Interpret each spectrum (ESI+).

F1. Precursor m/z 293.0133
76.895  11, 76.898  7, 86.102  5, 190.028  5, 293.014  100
Composition C9H10N4NaO2S2+; not identified further. This ion alone may not settle the call. Observed at 4.8 min.

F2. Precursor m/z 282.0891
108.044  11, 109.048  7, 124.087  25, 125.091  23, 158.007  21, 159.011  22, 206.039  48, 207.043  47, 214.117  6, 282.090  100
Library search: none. No confident formula. Low-mass fragments fit 124.087 C6H10N3+. Observed at 4.7 min.

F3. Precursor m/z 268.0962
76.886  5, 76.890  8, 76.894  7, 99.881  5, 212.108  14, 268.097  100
Best ion formula, uncertain: C16H14NO3+. Observed at 4.7 min.

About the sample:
Instrument: Q Exactive
Run type: pooled QC
Method: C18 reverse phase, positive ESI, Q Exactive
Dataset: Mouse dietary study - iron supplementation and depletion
Keywords: Dietary study, iron, metals
